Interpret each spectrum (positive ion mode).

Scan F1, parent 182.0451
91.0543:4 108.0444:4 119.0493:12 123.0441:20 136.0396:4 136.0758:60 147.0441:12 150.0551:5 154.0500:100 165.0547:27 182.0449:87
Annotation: Ion C8H8NO4+, likely [M+H]+ of C8H7NO4; structure open. Class: Pyridines and derivatives. Elutes at 1.0 min.
Peak formulas, by exact mass: 182.0449 = C8H8NO4+ precursor; 154.0500 = C7H8NO3+ (CO lost); 136.0396 = C7H6NO2+ (CH2O2 lost); 123.0441 = C7H7O2+ (CHNO2 lost)
Structure candidates for C8H7NO4 [M+H]+, most likely first: 7% 5-(carboxymethyl)pyridine-2-carboxylic acid, O=C(O)Cc1ccc(C(=O)O)nc1; 3% 5-methoxycarbonylpyridine-2-carboxylic acid, COC(=O)c1ccc(C(=O)O)nc1; 90% other

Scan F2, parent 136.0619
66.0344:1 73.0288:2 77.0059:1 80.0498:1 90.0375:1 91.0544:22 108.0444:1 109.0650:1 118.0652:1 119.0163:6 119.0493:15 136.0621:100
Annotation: Composition C5H6N5+; not identified further. Elutes at 1.0 min.

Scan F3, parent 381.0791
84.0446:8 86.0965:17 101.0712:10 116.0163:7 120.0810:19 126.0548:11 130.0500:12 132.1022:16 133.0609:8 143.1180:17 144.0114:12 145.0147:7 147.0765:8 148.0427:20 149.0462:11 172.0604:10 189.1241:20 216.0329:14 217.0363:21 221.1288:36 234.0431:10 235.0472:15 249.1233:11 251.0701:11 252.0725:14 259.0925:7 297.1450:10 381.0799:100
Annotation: By mass alone: 149.0462 C6H5N4O+, 147.0765 C5H11N2O3+, 143.1180 C7H15N2O+, 132.1022 C6H14NO2+, 130.0500 C5H8NO3+, 126.0548 C6H8NO2+, 120.0810 C8H10N+, 101.0712 C4H9N2O+, 86.0965 C5H12N+, 84.0446 C4H6NO+. Possible markers: 120.0810 (phenylalanine immonium), 86.0965 (leucine or isoleucine immonium), 84.0446 (glutamate or glutamine fragment). Ranked ion formulas (unconfirmed): C16H18ClN4O3S+ (score 0.09, explains 87%). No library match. Elutes at 1.0 min.

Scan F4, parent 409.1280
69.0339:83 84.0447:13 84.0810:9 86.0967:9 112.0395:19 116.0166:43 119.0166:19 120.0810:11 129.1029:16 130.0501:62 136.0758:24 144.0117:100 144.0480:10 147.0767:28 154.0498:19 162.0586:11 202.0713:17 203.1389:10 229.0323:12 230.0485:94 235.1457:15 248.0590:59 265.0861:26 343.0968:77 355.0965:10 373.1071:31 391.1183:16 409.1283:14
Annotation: Best ion formula, uncertain: C15H25N2O9S+. This ion alone may not settle the call. Elutes at 1.0 min.
Peak formulas, by exact mass: 409.1283 = C15H25N2O9S+ precursor; 391.1183 = C15H23N2O8S+ (H2O lost); 373.1071 = C15H21N2O7S+ (2 H2O lost); 355.0965 = C15H19N2O6S+ (3 H2O lost); 343.0968 = C14H19N2O6S+ (CH6O3 lost); 265.0861 = C9H17N2O5S+; 248.0590 = C9H14NO5S+; 230.0485 = C9H12NO4S+; 229.0323 = C13H9O2S+; 203.1389 = C9H19N2O3+; 202.0713 = C8H12NO5+; 162.0586 = C6H12NO2S+; 154.0498 = C7H8NO3+; 147.0767 = C5H11N2O3+; 144.0480 = C6H10NOS+; 144.0117 = C5H6NO2S+; 136.0758 = C8H10NO+; 130.0501 = C5H8NO3+; 129.1029 = C6H13N2O+; 120.0810 = C8H10N+; 119.0166 = C4H7O2S+; 116.0166 = C4H6NOS+; 112.0395 = C5H6NO2+; 86.0967 = C5H12N+; 84.0810 = C5H10N+; 84.0447 = C4H6NO+; 69.0339 = C4H5O+

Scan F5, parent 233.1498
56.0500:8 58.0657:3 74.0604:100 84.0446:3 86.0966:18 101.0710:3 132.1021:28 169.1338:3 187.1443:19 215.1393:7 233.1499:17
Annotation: Ion C10H21N2O4+, likely [M+H]+ of C10H20N2O4; structure open. Class: Carboxylic acids and derivatives. Elutes at 1.0 min.
Peak formulas, by exact mass: 233.1499 = C10H21N2O4+ precursor; 215.1393 = C10H19N2O3+ (H2O lost); 187.1443 = C9H19N2O2+ (CH2O2 lost); 132.1021 = C6H14NO2+; 86.0966 = C5H12N+; 74.0604 = C3H8NO+; 56.0500 = C3H6N+
Structure candidates for C10H20N2O4 [M+H]+, most likely first: 30% Threonylleucine, CC(C)CC(NC(=O)C(N)C(C)O)C(=O)O; 10% Thr-Ile, CCC(C)C(NC(=O)C(N)C(C)O)C(=O)O; 60% other

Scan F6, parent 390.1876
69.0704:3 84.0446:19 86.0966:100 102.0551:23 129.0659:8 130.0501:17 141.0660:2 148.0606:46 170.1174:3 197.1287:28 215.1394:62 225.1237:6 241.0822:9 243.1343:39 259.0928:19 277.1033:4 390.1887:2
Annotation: [M+H]+ of C16H27N3O8; a weak lead is Leu-Glu-Glu, CC(C)CC(N)C(=O)NC(CCC(=O)O)C(=O)NC(CCC(=O)O)C(=O)O or something close to it. Class: Polypeptides. Elutes at 1.0 min.
Peak formulas, by exact mass: 390.1887 = C16H28N3O8+ precursor; 259.0928 = C10H15N2O6+; 243.1343 = C11H19N2O4+; 241.0822 = C10H13N2O5+; 225.1237 = C11H17N2O3+; 215.1394 = C10H19N2O3+; 197.1287 = C10H17N2O2+; 148.0606 = C5H10NO4+; 130.0501 = C5H8NO3+; 129.0659 = C5H9N2O2+; 102.0551 = C4H8NO2+; 86.0966 = C5H12N+; 84.0446 = C4H6NO+
Structure candidates for C16H27N3O8 [M+H]+, most likely first: 40% Leu-Glu-Glu, CC(C)CC(N)C(=O)NC(CCC(=O)O)C(=O)NC(CCC(=O)O)C(=O)O; 6% Ile-Glu-Glu, CCC(C)C(N)C(=O)NC(CCC(=O)O)C(=O)NC(CCC(=O)O)C(=O)O; 54% other

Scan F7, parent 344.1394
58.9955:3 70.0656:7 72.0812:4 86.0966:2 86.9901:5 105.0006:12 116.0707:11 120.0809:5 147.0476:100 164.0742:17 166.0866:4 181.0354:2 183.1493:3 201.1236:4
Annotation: By mass alone: 120.0809 C8H10N+, 116.0707 C5H10NO2+, 70.0656 C4H8N+. No confident formula. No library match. Elutes at 1.0 min.

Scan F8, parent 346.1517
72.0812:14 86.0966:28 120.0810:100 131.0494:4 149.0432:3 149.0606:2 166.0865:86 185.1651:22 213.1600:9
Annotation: By mass alone: 166.0865 C9H12NO2+, 120.0810 C8H10N+, 86.0966 C5H12N+, 72.0812 C4H10N+. Possible markers: 120.0810 (phenylalanine immonium), 86.0966 (leucine or isoleucine immonium). No confident formula. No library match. Elutes at 1.0 min.

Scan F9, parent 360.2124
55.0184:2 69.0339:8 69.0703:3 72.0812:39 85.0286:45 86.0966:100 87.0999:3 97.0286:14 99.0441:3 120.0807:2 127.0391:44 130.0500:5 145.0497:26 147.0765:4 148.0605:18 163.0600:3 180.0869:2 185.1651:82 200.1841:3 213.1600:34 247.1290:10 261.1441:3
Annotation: Ion C16H30N3O6+, likely [M+H]+ of C16H29N3O6; structure open. Elutes at 1.1 min.
Peak formulas, by exact mass: 247.1290 = C10H19N2O5+; 213.1600 = C11H21N2O2+; 185.1651 = C10H21N2O+; 148.0605 = C5H10NO4+; 145.0497 = C6H9O4+; 130.0500 = C5H8NO3+; 127.0391 = C6H7O3+; 97.0286 = C5H5O2+; 86.0966 = C5H12N+; 85.0286 = C4H5O2+; 72.0812 = C4H10N+; 69.0339 = C4H5O+
Structure candidates for C16H29N3O6 [M+H]+, most likely first: 7% Leu-Val-Glu, CC(C)CC(N)C(=O)NC(C(=O)NC(CCC(=O)O)C(=O)O)C(C)C; 4% Ile-Val-Glu, CCC(C)C(N)C(=O)NC(C(=O)NC(CCC(=O)O)C(=O)O)C(C)C; 89% other

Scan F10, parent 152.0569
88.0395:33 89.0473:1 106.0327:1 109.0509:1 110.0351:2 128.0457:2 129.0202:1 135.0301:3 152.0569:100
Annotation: Composition C5H6N5O+; not identified further. Elutes at 1.1 min.

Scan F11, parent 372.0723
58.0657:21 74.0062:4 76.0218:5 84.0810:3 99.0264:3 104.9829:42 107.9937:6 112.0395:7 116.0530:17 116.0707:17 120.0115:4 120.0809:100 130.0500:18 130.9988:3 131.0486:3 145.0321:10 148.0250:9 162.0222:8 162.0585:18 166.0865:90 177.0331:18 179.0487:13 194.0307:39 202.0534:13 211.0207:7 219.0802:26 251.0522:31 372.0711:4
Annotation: By mass alone: 166.0865 C9H12NO2+, 130.0500 C5H8NO3+, 120.0809 C8H10N+, 116.0707 C5H10NO2+, 112.0395 C5H6NO2+, 58.0657 C3H8N+. Possible markers: 120.0809 (phenylalanine immonium). No confident formula. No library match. Elutes at 1.1 min.

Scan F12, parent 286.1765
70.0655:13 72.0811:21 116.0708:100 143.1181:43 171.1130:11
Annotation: [M+H]+ of C13H23N3O4; a weak lead is Ala-Val-Pro, CC(N)C(=O)NC(C(=O)N1CCCC1C(=O)O)C(C)C or something close to it. Class: Carboxylic acids and derivatives. Elutes at 1.1 min.
Peak formulas, by exact mass: 171.1130 = C8H15N2O2+; 143.1181 = C7H15N2O+; 116.0708 = C5H10NO2+; 72.0811 = C4H10N+; 70.0655 = C4H8N+
Structure candidates for C13H23N3O4 [M+H]+, most likely first: 52% Ala-Val-Pro, CC(N)C(=O)NC(C(=O)N1CCCC1C(=O)O)C(C)C; 4% Val-Ala-Pro, CC(NC(=O)C(N)C(C)C)C(=O)N1CCCC1C(=O)O; 4% CC(C)CC(N)C(=O)NCC(=O)N1CCCC1C(=O)O; 40% other

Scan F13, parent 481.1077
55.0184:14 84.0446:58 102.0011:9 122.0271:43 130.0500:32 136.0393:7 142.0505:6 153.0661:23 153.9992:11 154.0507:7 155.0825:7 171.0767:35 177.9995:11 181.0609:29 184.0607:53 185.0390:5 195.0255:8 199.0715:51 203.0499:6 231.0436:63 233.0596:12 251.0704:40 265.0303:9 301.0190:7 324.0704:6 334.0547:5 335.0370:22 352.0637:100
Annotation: Best ion formula, uncertain: C16H25N4O9S2+. This scan alone may not settle the call. Elutes at 1.1 min.
Peak formulas, by exact mass: 352.0637 = C11H18N3O6S2+; 335.0370 = C11H15N2O6S2+; 265.0303 = C7H9N2O9+; 199.0715 = C8H11N2O4+; 184.0607 = C8H10NO4+; 181.0609 = C8H9N2O3+; 171.0767 = C7H11N2O3+; 155.0825 = C7H11N2O2+; 154.0507 = C7H8NO3+; 153.0661 = C7H9N2O2+; 142.0505 = C6H8NO3+; 136.0393 = C7H6NO2+; 130.0500 = C5H8NO3+; 122.0271 = C3H8NO2S+; 102.0011 = C3H4NOS+; 84.0446 = C4H6NO+; 55.0184 = C3H3O+

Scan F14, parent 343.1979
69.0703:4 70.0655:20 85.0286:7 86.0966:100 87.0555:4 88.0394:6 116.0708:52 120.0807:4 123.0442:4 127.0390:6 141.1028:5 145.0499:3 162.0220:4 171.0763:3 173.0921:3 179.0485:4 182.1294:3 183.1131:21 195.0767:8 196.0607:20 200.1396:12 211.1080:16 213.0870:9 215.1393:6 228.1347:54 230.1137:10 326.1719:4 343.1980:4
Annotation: [M+H]+ of C15H26N4O5; a weak lead is Leu-Asn-Pro, CC(C)CC(N)C(=O)NC(CC(N)=O)C(=O)N1CCCC1C(=O)O or something close to it. Class: Polypeptides. Elutes at 1.1 min.
Peak formulas, by exact mass: 343.1980 = C15H27N4O5+ precursor; 326.1719 = C15H24N3O5+ (NH3 lost); 230.1137 = C9H16N3O4+; 228.1347 = C10H18N3O3+; 215.1393 = C10H19N2O3+; 213.0870 = C9H13N2O4+; 211.1080 = C10H15N2O3+; 200.1396 = C9H18N3O2+; 196.0607 = C9H10NO4+; 195.0767 = C9H11N2O3+; 183.1131 = C9H15N2O2+; 141.1028 = C7H13N2O+; 127.0390 = C6H7O3+; 123.0442 = C7H7O2+; 116.0708 = C5H10NO2+; 88.0394 = C3H6NO2+; 86.0966 = C5H12N+; 85.0286 = C4H5O2+; 70.0655 = C4H8N+; 69.0703 = C5H9+
Structure candidates for C15H26N4O5 [M+H]+, most likely first: 52% Leu-Asn-Pro, CC(C)CC(N)C(=O)NC(CC(N)=O)C(=O)N1CCCC1C(=O)O; 8% Ile-Asn-Pro, CCC(C)C(N)C(=O)NC(CC(N)=O)C(=O)N1CCCC1C(=O)O; 40% other

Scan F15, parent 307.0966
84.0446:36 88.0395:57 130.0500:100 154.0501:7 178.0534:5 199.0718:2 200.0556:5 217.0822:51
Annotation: Tentatively Glutamyl-S-(C3H5)-Cysteine sulfoxide, CC=C[S+]([O-])CC(NC(=O)CCC(N)C(=O)O)C(=O)O (C11H18N2O6S, [M+H]+). Class: Carboxylic acids and derivatives. Elutes at 1.1 min.
Peak formulas, by exact mass: 217.0822 = C8H13N2O5+ (C3H6OS lost); 200.0556 = C8H10NO5+; 178.0534 = C6H12NO3S+; 154.0501 = C7H8NO3+; 130.0500 = C5H8NO3+; 88.0395 = C3H6NO2+; 84.0446 = C4H6NO+
Structure candidates for C11H18N2O6S [M+H]+, most likely first: 60% Glutamyl-S-(C3H5)-Cysteine sulfoxide, CC=C[S+]([O-])CC(NC(=O)CCC(N)C(=O)O)C(=O)O; 40% other

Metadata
Acquired on: Q Exactive
Study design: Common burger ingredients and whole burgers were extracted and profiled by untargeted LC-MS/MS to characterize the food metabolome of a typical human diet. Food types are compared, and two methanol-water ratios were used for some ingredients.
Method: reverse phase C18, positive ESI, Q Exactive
Extract: methanol-water 1:1
Material: Onions
Title: Burger ingredients common human diet
